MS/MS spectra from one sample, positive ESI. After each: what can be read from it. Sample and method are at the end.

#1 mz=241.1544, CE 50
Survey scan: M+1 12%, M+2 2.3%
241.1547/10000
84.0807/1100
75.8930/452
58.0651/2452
Best ion formula, uncertain: C12H21N2O3+. tR 498 s.
Fragment ions: 58.0651 = C3H8N+ (loss of C9H13NO3); 84.0807 = C5H10N+ (loss of C7H11NO3); 241.1547 = C12H21N2O3+ precursor

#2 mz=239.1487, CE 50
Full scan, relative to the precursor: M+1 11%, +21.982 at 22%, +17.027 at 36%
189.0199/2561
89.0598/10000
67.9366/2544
[M+H]+ of C10H22O6; best candidate, uncertain: pentaethylene glycol, OCCOCCOCCOCCOCCO. tR 498 s.
Ranked candidates for C10H22O6 [M+H]+: pentaethylene glycol, OCCOCCOCCOCCOCCO 52%; other 48%
Fragment ions: 89.0598 = C4H9O2+ (loss of C6H14O4)

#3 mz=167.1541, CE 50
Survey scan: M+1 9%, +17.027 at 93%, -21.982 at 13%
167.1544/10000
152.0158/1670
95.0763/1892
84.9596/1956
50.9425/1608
Best ion formula, uncertain: C10H19N2+. tR 499 s.

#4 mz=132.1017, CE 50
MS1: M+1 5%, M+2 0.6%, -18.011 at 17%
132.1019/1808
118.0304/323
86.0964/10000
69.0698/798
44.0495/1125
[M+H]+ of C6H13NO2; probably Leucine, CC(C)CC(N)C(=O)O or a near isomer. Likely class: Carboxylic acids and derivatives. tR 499 s.
Ranked candidates for C6H13NO2 [M+H]+: Leucine, CC(C)CC(N)C(=O)O 82%; other 18%
Fragment ions: 44.0495 = C2H6N+ (loss of C4H8O2); 69.0698 = C5H9+ (loss of CH5NO2); 86.0964 = C5H12N+ (loss of CH2O2); 132.1019 = C6H14NO2+ precursor

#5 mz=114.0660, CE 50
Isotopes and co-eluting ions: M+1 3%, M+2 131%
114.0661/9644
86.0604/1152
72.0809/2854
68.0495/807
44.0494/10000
Likely Creatinine, CN1CC(=O)NC1=N (C4H7N3O, [M+H]+). Likely class: Carboxylic acids and derivatives. tR 499 s.
Ranked candidates for C4H7N3O [M+H]+: Creatinine, CN1CC(=O)NC1=N 86%; other 14%
Fragment ions: 44.0494 = C2H6N+ (loss of C2H2N2O); 114.0661 = C4H8N3O+ precursor

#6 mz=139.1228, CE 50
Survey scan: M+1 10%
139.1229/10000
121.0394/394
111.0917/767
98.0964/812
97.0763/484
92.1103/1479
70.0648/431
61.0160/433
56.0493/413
Composition C8H15N2+; not identified further. tR 500 s.
Fragment ions: 56.0493 = C3H6N+ (loss of C5H9N); 70.0648 = C4H8N+ (loss of C4H7N); 97.0763 = C5H9N2+ (loss of C3H6); 98.0964 = C6H12N+ (loss of C2H3N); 111.0917 = C6H11N2+ (loss of C2H4); 139.1229 = C8H15N2+ precursor

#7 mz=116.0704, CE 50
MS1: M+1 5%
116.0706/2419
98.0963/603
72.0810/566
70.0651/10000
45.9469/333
Ion C5H10NO2+, likely [M+H]+ of C5H9NO2; structure open. Likely class: Carboxylic acids and derivatives. tR 500 s.
Ranked candidates for C5H9NO2 [M+H]+: Proline, O=C(O)C1CCCN1 37%; Allylglycine, C=CCC(N)C(=O)O 4%; other 59%
Fragment ions: 70.0651 = C4H8N+ (loss of CH2O2); 72.0810 = C4H10N+ (loss of CO2); 116.0706 = C5H10NO2+ precursor

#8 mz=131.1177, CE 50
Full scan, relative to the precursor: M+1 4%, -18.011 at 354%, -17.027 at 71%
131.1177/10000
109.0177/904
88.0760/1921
Ion C6H15N2O+, likely [M+H]+ of C6H14N2O; structure open. tR 501 s.
Fragment ions: 88.0760 = C4H10NO+ (loss of C2H5N); 131.1177 = C6H15N2O+ precursor

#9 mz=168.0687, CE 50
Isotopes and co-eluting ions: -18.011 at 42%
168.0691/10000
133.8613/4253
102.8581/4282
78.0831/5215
Best ion formula, uncertain: C5H14NO3S+. This scan alone may not settle the call. Some main peaks are unassigned, so the spectrum may be mixed. tR 501 s.

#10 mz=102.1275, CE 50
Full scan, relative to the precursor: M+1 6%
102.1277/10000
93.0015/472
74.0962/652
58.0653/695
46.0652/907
Ion C6H16N+, likely [M+H]+ of C6H15N; structure open. Likely class: Organonitrogen compounds. tR 501 s.
Ranked candidates for C6H15N [M+H]+: Triethylamine, CCN(CC)CC 41%; hexylamine, CCCCCCN 23%; methanidyl(pentan-2-yl)azanium, [CH2-][NH2+]C(C)CCC 8%; other 28%
Fragment ions: 46.0652 = C2H8N+ (loss of C4H8); 58.0653 = C3H8N+ (loss of C3H8); 74.0962 = C4H12N+ (loss of C2H4); 102.1277 = C6H16N+ precursor

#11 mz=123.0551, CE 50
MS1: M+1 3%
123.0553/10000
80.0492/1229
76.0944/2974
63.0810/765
Best ion formula, uncertain: C6H7N2O+. tR 501 s.

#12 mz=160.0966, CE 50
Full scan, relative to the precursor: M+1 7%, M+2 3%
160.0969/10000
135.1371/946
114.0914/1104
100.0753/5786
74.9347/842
Ion C7H14NO3+, likely [M+H]+ of C7H13NO3; structure open. tR 502 s.
Ranked candidates for C7H13NO3 [M+H]+: C2:0 N-Acyl 5-aminovaleric acid, CC(=O)NCCCCC(=O)O 19%; other 81%
Fragment ions: 100.0753 = C5H10NO+ (loss of C2H4O2); 114.0914 = C6H12NO+ (loss of CH2O2); 160.0969 = C7H14NO3+ precursor

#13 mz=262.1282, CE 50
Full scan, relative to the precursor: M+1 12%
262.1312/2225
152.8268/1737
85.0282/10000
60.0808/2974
Tentatively the lipid CAR 4:1;O2 (C11H19NO6, [M+H]+). tR 502 s.
Fragment ions: 60.0808 = C3H10N+; 85.0282 = C4H5O2+ (loss of C7H15NO4); 262.1312 = C11H20NO6+ precursor

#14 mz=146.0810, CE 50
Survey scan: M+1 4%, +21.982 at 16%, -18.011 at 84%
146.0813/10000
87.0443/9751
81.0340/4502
Composition C6H12NO3+; not identified further. This scan alone may not settle the call. tR 502 s.
Fragment ions: 81.0340 = C5H5O+ (loss of CH7NO2); 87.0443 = C4H7O2+ (loss of C2H5NO); 146.0813 = C6H12NO3+ precursor

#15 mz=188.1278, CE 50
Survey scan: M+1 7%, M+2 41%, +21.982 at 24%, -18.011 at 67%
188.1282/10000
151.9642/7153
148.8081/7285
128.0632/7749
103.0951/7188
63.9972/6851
Best ion formula, uncertain: C9H18NO3+. This scan alone may not settle the call. Some main peaks are unassigned, so the spectrum may be mixed. tR 502 s.

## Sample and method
Organism or sample type: Homo sapiens (uninfected)
MS platform: Thermo Orbitrap Exploris 240
Material: red blood cells
Time: 12 h
Health: uninfected
Treatment: vehicle (DMSO)
Run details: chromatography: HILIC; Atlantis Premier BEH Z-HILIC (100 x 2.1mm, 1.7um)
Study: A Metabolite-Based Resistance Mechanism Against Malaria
